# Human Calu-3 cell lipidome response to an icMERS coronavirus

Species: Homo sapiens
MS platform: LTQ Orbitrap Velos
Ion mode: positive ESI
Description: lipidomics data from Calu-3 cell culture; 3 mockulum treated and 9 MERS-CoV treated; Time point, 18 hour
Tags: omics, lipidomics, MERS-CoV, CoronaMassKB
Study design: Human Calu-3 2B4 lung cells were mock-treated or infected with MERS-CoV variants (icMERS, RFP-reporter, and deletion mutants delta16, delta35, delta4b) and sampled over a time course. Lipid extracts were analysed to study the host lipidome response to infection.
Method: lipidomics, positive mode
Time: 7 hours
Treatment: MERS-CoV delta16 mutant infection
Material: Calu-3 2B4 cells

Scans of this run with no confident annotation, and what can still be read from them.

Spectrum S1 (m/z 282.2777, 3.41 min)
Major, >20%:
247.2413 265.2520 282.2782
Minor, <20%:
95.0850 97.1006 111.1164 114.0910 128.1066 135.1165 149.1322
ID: A weak lead: FA 18:1 amide, C18H35NO, [M+H]+.
Assigned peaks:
- m/z 282.2782 C18H36NO+ (precursor)
- m/z 265.2520 C18H33O+
- m/z 247.2413 C18H31+
- m/z 149.1322 C11H17+
- m/z 135.1165 C10H15+
- m/z 128.1066 C7H14NO+
- m/z 114.0910 C6H12NO+
- m/z 111.1164 C8H15+
- m/z 97.1006 C7H13+
- m/z 95.0850 C7H11+

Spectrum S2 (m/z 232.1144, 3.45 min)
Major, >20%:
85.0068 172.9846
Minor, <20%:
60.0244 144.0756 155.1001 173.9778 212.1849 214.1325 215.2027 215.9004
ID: Ion formula C8H19NNaO5+; adduct and structure open. Another ion of the same compound would help confirm this. Much of the strong signal is not assigned to this ion.

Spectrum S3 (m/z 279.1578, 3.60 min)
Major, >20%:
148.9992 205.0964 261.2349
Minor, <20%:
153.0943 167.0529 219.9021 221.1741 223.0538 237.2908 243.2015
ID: Tentative composition C16H23O4+. A better scan would help confirm this. Much of the strong signal is not assigned to this ion.

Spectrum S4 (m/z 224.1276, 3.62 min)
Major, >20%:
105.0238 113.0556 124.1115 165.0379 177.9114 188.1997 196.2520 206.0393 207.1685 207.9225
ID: Tentative composition C12H18NO3+. A better scan would help confirm this. Much of the strong signal is not assigned to this ion.

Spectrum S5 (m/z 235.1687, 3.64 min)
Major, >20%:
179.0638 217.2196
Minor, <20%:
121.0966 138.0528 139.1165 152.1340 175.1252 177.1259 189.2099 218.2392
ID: Tentative composition C15H23O2+. A better scan would help confirm this. Much of the strong signal is not assigned to this ion.

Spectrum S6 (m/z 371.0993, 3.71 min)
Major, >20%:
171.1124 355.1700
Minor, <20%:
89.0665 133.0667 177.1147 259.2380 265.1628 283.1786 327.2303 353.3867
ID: Reads as siloxane background ion. A better scan would help confirm this.

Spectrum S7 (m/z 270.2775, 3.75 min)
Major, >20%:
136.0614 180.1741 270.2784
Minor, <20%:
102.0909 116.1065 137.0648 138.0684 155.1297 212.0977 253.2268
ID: Tentative composition C17H36NO+. The call may need more than this one scan.

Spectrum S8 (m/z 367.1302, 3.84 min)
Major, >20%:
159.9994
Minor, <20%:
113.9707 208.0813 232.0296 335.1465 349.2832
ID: Ion formula C17H23N2O5S+; adduct and structure open. A better scan would help confirm this. Much of the strong signal is not assigned to this ion.

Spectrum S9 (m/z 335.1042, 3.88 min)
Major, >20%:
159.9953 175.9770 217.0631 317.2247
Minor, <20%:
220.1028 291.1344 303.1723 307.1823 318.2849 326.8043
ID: Tentative composition C16H19N2O4S+. Much of the strong signal is not assigned to this ion.

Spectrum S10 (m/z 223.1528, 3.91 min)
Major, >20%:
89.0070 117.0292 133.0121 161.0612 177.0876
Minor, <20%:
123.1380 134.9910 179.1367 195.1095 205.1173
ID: Ion formula C10H23O5+; adduct and structure open. A better scan would help confirm this. Much of the strong signal is not assigned to this ion.

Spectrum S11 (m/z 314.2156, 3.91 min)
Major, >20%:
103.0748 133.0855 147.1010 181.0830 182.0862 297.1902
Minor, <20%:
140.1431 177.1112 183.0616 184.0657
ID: [M+NH4]+ of C13H28O7; best candidate, uncertain: hexaethylene glycol monomethyl ether, COCCOCCOCCOCCOCCOCCO. A better scan would help confirm this.
Possible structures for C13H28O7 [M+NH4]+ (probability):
- hexaethylene glycol monomethyl ether, COCCOCCOCCOCCOCCOCCO 0.62
- something else 0.38
Assigned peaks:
- m/z 297.1902 C13H29O7+
- m/z 147.1010 C7H15O3+
- m/z 133.0855 C6H13O3+
- m/z 103.0748 C5H11O2+

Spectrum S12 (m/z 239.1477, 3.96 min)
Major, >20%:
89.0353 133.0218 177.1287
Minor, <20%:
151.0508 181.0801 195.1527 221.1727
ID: Ion formula C10H23O6+; adduct and structure open. A better scan would help confirm this. Much of the strong signal is not assigned to this ion.

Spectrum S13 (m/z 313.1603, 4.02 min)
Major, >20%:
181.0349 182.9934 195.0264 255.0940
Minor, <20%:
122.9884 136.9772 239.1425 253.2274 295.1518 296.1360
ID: Tentative composition C14H26NaO6+. A better scan would help confirm this. Much of the strong signal is not assigned to this ion.

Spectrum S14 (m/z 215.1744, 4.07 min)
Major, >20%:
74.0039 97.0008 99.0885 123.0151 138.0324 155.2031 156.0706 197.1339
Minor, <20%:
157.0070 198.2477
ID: Tentative composition C11H23N2O2+. A better scan would help confirm this. Much of the strong signal is not assigned to this ion.

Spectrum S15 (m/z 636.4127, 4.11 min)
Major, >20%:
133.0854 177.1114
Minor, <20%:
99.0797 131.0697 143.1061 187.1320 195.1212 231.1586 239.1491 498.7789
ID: Tentative composition C28H62NO14+.
Possible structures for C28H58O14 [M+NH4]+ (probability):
- OCCOCCOCCOCCOCCOCCOCCCCOCCOCCOCCOCCOCCOCCO (in silico) 0.08
- OCCOCCOCCOCCOCCOCCCCOCCOCCOCCOCCOCCOCCOCCO (in silico) 0.03
- something else 0.89
Assigned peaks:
- m/z 231.1586 C12H23O4+
- m/z 187.1320 C10H19O3+
- m/z 177.1114 C8H17O4+
- m/z 143.1061 C8H15O2+
- m/z 133.0854 C6H13O3+
- m/z 131.0697 C6H11O3+
- m/z 99.0797 C6H11O+

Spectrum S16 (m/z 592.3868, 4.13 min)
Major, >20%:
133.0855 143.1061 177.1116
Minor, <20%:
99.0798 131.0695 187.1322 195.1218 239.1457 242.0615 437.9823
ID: Tentative composition C26H58NO13+.
Possible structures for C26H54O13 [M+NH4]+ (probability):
- OCCOCCOCCOCCOCCOCCCCOCCOCCOCCOCCOCCOCCO 0.13
- something else 0.87
Assigned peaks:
- m/z 195.1218 C8H19O5+
- m/z 187.1322 C10H19O3+
- m/z 177.1116 C8H17O4+
- m/z 143.1061 C8H15O2+
- m/z 133.0855 C6H13O3+
- m/z 131.0695 C6H11O3+
- m/z 99.0798 C6H11O+

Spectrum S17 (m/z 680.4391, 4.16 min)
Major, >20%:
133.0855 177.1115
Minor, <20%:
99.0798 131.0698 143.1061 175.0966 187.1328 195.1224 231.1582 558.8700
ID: Tentative composition C30H66NO15+.
Possible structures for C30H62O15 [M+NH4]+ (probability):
- OCCOCCOCCOCCOCCOCCOCCCCOCCOCCOCCOCCOCCOCCOCCO 0.30
- something else 0.70
Assigned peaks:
- m/z 187.1328 C10H19O3+
- m/z 177.1115 C8H17O4+
- m/z 143.1061 C8H15O2+
- m/z 133.0855 C6H13O3+
- m/z 99.0798 C6H11O+

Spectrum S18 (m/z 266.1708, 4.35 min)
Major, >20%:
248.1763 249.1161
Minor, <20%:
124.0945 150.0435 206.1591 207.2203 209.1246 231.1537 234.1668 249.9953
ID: Tentative composition C13H25NNaO3+. Another ion of the same compound would help confirm this. Much of the strong signal is not assigned to this ion.

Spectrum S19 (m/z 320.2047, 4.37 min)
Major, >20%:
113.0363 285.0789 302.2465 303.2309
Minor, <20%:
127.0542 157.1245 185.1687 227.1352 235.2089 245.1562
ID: Tentative composition C15H30NO6+. A better scan would help confirm this. Much of the strong signal is not assigned to this ion.

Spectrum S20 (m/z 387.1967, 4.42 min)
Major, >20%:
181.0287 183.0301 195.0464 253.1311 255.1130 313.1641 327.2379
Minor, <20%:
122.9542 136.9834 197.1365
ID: Tentative composition C17H32NaO8+. A better scan would help confirm this. Much of the strong signal is not assigned to this ion.

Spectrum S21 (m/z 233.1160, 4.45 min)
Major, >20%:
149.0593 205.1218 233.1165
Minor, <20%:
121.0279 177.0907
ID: [M+H-H2O]+ of C14H18O4; a weak lead is 5-(4-ethoxyphenyl)-3-methyl-5-oxopentanoic acid, CCOc1ccc(C(=O)CC(C)CC(=O)O)cc1 or something close to it.
Possible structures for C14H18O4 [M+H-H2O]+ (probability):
- 5-(4-ethoxyphenyl)-3-methyl-5-oxopentanoic acid, CCOc1ccc(C(=O)CC(C)CC(=O)O)cc1 0.38
- something else 0.62
Assigned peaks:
- m/z 233.1165 C14H17O3+ (precursor)
- m/z 205.1218 C13H17O2+
- m/z 149.0593 C9H9O2+

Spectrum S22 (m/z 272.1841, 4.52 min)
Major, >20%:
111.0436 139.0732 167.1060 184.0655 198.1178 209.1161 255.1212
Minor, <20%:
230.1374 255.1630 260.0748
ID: Tentative composition C14H26NO4+.

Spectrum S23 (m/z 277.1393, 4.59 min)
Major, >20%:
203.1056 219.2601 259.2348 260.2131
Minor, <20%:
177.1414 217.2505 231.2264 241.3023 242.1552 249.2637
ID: Tentative composition C14H22NaO4+. A better scan would help confirm this. Much of the strong signal is not assigned to this ion.

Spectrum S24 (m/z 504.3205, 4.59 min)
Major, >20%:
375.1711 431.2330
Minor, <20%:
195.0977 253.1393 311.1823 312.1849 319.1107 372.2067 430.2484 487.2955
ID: Tentative composition C29H47NO4P+.
Possible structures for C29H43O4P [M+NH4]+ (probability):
- CC(C)(C)c1cc2c(c(C(C)(C)C)c1)OP(=O)(O)Oc1c(cc(C(C)(C)C)cc1C(C)(C)C)C2 0.47
- something else 0.53
Assigned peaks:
- m/z 487.2955 C29H44O4P+
- m/z 431.2330 C25H36O4P+
- m/z 430.2484 C25H37NO3P+
- m/z 375.1711 C21H28O4P+
- m/z 312.1849 C17H29O3P+•

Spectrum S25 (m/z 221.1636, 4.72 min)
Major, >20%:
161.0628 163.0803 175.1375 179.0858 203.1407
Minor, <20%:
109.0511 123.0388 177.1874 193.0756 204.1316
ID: Tentative composition C13H21N2O+. A better scan would help confirm this. Much of the strong signal is not assigned to this ion.

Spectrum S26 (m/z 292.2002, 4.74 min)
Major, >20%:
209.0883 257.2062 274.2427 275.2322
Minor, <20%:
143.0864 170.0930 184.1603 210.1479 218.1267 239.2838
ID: Tentative composition C16H26N3O2+. A better scan would help confirm this. Much of the strong signal is not assigned to this ion.

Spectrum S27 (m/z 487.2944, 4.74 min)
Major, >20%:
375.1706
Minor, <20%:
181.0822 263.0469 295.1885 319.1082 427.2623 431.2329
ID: [M+H]+ of C29H43O4P; best candidate, uncertain: CC(C)(C)c1cc2c(c(C(C)(C)C)c1)OP(=O)(O)Oc1c(cc(C(C)(C)C)cc1C(C)(C)C)C2.
Possible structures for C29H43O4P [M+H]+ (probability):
- CC(C)(C)c1cc2c(c(C(C)(C)C)c1)OP(=O)(O)Oc1c(cc(C(C)(C)C)cc1C(C)(C)C)C2 0.53
- CC(C)(C)c1ccc2c(C(C)(C)C)c1Cc1c(C(C)(C)C)ccc(c1C(C)(C)C)OP(=O)(O)O2 0.04
- COP1(=O)Oc2c(cc(C(C)(C)C)cc2C(C)(C)C)-c2cc(C(C)(C)C)cc(C(C)(C)C)c2O1 0.04
- CC(C)(C)c1cc2c(c(C(C)(C)C)c1)Cc1c(cc(C(C)(C)C)cc1C(C)(C)C)OP(=O)(O)O2 0.04
- something else 0.35
Assigned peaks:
- m/z 431.2329 C25H36O4P+
- m/z 375.1706 C21H28O4P+
- m/z 319.1082 C17H20O4P+

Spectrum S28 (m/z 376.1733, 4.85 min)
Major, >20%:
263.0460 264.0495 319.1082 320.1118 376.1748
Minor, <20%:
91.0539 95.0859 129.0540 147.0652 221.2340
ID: Tentative composition C20H26NO6+. A better scan would help confirm this.
Assigned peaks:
- m/z 376.1748 C20H26NO6+ (precursor)
- m/z 320.1118 C16H18NO6+
- m/z 264.0495 C12H10NO6+
- m/z 147.0652 C6H11O4+
- m/z 129.0540 C6H9O3+
- m/z 95.0859 C7H11+
- m/z 91.0539 C7H7+

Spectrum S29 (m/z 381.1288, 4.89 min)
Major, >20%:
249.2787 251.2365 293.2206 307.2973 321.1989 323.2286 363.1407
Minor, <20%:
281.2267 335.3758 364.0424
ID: Tentative composition C20H22NaO6+.

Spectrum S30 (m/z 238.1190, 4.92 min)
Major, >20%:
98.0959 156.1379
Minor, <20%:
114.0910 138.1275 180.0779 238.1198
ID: By mass alone: 156.1379 C9H18NO+, 98.0959 C6H12N+. Candidate ion formulas, none certain: C9H21NO4P+, score 0.30. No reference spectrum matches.

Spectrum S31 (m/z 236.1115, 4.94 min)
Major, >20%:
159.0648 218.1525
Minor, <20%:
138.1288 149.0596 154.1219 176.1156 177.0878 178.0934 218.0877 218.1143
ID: Likely triacetin, CC(=O)OCC(COC(C)=O)OC(C)=O (C9H14O6, [M+NH4]+). A better scan would help confirm this.
Possible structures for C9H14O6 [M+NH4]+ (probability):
- triacetin, CC(=O)OCC(COC(C)=O)OC(C)=O 0.80
- something else 0.20
Assigned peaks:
- m/z 159.0648 C7H11O4+

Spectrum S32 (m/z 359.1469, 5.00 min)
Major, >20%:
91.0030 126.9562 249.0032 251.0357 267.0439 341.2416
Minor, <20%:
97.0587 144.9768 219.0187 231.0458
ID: Tentative composition C20H23O6+. A better scan would help confirm this. Much of the strong signal is not assigned to this ion.

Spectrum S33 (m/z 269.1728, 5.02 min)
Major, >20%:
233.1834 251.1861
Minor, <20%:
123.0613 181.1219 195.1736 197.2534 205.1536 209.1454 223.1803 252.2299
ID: Ion formula C15H25O4+; adduct and structure open. A better scan would help confirm this. Much of the strong signal is not assigned to this ion.

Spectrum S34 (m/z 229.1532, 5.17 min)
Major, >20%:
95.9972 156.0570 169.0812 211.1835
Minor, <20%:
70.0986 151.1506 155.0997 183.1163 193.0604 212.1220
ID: Tentative composition C11H21N2O3+. A better scan would help confirm this. Much of the strong signal is not assigned to this ion.
